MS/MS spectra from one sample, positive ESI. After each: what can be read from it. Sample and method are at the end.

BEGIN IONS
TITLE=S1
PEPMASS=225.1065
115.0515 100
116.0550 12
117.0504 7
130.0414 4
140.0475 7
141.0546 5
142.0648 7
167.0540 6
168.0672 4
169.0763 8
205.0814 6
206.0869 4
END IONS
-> Ranked ion formulas (unconfirmed): C7H17N2O6+ (score 0.09, explains 50%). RT = 19.1 min

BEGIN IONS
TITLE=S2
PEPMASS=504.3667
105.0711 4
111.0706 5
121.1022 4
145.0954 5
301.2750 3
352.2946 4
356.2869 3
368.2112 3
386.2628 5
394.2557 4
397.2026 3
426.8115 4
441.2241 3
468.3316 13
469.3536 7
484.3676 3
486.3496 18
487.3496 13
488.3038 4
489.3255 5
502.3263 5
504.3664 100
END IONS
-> Ion formula C30H50NO5+; adduct and structure open. This scan alone may not settle the call. RT = 19.0 min

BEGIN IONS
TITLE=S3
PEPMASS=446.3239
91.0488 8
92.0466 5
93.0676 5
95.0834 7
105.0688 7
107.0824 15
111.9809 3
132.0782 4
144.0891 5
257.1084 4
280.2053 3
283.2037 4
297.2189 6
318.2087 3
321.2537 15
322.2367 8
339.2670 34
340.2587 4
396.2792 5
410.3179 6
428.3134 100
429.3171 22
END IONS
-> Fragments: 428.3134 C27H42NO3+, 339.2670 C24H35O+, 322.2367 C19H32NO3+, 321.2537 C24H33+, 105.0688 C8H9+, 95.0834 C7H11+. Tentative composition C27H44NO4+. (p = 0.85). RT = 19.5 min

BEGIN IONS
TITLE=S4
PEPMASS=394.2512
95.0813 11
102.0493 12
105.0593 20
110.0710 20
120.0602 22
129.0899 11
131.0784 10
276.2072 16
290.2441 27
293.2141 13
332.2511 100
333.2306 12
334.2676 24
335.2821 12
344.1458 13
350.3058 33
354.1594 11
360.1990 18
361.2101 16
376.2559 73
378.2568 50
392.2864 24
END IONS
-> Ion formula C20H37NNaO5+; adduct and structure open. Another ion of the same compound would help confirm this. RT = 18.7 min

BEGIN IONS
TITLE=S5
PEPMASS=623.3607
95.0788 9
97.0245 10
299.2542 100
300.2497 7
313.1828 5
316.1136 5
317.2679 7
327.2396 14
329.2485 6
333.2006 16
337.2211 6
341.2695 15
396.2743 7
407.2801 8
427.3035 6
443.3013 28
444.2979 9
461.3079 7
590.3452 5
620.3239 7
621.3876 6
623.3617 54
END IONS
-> Mass differences fit C6H12O6 to 443.3013, C12H20O10 to 299.2542. RT = 19.6 min

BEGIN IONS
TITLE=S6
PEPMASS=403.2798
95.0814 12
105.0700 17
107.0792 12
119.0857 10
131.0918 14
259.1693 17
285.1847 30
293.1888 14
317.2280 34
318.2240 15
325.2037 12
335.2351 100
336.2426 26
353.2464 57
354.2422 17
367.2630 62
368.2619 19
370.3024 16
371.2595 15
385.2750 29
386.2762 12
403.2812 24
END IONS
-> Tentative composition C25H39O4+. This scan alone may not settle the call. (p = 0.80). RT = 18.7 min

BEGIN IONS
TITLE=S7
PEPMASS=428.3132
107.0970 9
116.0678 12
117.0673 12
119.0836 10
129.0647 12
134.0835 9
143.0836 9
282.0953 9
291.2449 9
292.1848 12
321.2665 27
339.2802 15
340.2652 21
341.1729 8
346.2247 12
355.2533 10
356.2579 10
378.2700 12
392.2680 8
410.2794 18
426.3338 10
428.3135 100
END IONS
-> Tentative composition C27H42NO3+. Another ion of the same compound would help confirm this. RT = 19.5 min

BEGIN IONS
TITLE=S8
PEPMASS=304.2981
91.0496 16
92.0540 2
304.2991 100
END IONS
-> Ion formula C21H38N+; adduct and structure open. This scan alone may not settle the call. RT = 18.7 min

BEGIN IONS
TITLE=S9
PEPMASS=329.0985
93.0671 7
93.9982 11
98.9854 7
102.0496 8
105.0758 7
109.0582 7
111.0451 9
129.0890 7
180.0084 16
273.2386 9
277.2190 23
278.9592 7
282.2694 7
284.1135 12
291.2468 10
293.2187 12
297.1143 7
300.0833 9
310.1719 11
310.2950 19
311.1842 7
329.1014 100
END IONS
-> Fragments with one fitting formula: 111.0451 C6H7O2+. RT = 19.3 min

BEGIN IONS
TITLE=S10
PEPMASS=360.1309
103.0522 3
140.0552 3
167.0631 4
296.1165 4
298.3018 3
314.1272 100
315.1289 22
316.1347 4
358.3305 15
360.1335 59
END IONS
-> Ranked ion formulas (unconfirmed): C16H21F3N3OS+ (score 0.21, explains 70%). Mass differences fit CH2O2 to 314.1272. RT = 19.6 min

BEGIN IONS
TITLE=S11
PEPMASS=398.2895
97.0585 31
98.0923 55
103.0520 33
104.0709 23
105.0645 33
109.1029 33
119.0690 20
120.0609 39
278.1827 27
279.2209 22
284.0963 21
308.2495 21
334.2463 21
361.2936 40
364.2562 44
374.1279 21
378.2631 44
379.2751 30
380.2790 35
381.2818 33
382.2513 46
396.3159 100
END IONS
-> Tentative composition C22H40NO5+. Another ion of the same compound would help confirm this. RT = 18.5 min

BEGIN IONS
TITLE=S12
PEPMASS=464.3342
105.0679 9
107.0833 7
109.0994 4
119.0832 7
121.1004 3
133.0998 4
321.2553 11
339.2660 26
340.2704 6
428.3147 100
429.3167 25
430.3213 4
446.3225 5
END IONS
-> Fragments: 428.3147 C27H42NO3+, 339.2660 C24H35O+. [M+H]+ of C27H45NO5; probably CC(CCC(=O)NCCC(=O)O)C1CCC2C3CCC4CC(O)CCC4(C)C3CC(O)C12C or a near isomer. Likely class: Steroids and steroid derivatives. (p = 0.73). RT = 19.5 min

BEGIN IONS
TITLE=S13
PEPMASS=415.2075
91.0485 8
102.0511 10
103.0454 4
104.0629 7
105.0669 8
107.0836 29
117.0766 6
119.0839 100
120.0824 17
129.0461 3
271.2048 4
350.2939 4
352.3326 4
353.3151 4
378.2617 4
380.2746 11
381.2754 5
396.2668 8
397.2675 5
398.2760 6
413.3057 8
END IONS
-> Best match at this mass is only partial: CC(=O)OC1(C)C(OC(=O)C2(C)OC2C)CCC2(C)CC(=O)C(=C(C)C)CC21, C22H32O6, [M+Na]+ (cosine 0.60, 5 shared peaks). RT = 19.4 min

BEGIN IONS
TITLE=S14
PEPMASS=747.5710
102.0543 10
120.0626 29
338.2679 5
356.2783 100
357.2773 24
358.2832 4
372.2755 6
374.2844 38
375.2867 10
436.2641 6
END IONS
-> Tentative composition C40H79N2O10+. Another ion of the same compound would help confirm this. (p = 0.80). RT = 19.1 min

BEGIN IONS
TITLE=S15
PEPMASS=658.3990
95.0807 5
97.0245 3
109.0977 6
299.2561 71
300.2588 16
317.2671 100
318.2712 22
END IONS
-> Peaks explained: 317.2671 C18H37O4+, 299.2561 C18H35O3+. Tentative composition C30H60NO14+. RT = 19.5 min

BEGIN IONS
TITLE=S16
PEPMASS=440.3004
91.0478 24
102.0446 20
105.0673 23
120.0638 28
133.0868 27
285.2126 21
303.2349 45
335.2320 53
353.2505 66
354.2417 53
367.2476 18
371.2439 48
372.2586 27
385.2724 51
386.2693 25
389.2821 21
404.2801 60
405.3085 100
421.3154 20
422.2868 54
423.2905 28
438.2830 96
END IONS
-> Mass differences fit H2O to 422.2868, 2 H2O to 404.2801, 3 H2O to 386.2693. Fragments with one fitting formula: 120.0638 C4H10NO3+. RT = 18.9 min

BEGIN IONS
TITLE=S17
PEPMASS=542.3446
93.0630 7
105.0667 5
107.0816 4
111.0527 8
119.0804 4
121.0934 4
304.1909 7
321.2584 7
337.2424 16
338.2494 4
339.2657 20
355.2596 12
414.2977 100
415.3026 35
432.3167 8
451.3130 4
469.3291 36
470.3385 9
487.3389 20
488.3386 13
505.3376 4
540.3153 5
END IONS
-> Tentative composition C32H48NO6+. (p = 0.58). RT = 19.3 min

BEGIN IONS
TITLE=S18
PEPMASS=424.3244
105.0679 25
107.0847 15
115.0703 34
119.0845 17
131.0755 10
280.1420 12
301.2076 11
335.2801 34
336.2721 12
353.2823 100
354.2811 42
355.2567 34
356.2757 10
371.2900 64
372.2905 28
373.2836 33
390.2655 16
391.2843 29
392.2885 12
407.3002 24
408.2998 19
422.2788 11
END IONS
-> Mass differences fit NH3 to 407.3002. RT = 19.2 min

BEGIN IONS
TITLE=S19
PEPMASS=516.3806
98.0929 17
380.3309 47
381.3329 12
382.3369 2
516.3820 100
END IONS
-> Tentative composition C35H50NO2+. Likely class: Steroids and steroid derivatives. (p = 0.86). RT = 19.5 min.
Chance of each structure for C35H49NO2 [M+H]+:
  0.08 CC1CCC2C(C)C3C(CC4C5CC=C6CC(OC(=O)Cc7ccccc7)CCC6(C)C5CCC43C)N2C1 (in silico)
  0.06 CC1CCC2C(C)C3CCC4C(CC5C4CC=C4CC(OC(=O)Cc6ccccc6)CCC45C)C3CN2C1 (in silico)
  0.86 none of these

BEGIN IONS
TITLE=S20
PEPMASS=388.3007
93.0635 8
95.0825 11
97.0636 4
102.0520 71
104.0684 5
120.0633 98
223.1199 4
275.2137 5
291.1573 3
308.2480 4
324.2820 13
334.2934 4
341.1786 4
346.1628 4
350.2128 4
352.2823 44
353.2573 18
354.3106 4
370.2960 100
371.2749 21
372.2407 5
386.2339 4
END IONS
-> Fragments: 371.2749 C21H39O5+, 370.2960 C21H40NO4+, 352.2823 C21H38NO3+, 120.0633 C4H10NO3+. Tentative composition C21H42NO5+. (p = 0.58). RT = 19.0 min

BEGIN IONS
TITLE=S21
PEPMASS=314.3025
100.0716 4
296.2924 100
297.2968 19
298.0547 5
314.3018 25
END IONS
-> Ion C19H40NO2+, likely [M+H]+ of C19H39NO2; structure open. This scan alone may not settle the call. (p = 0.72). RT = 19.0 min

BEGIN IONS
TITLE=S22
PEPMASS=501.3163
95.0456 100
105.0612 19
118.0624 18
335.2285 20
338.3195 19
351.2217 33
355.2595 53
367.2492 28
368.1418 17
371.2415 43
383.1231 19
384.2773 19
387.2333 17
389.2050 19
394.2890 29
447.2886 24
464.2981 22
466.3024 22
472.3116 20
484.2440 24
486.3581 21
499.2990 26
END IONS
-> Mass differences fit 3 H2O to 447.2886, C6H10O4 to 355.2595. RT = 18.9 min

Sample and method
Source: Bacillus axarquiensis
MS platform: micrOTOF-Q II
Study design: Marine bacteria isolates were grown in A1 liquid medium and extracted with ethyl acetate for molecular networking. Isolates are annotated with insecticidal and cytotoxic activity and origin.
Method: C18 reverse phase, ESI positive, micrOTOF-Q II
Medium: A1 liquid medium
Extract: ethyl acetate
Material: bacterial culture extract
Insecticidal activity class: C
Project: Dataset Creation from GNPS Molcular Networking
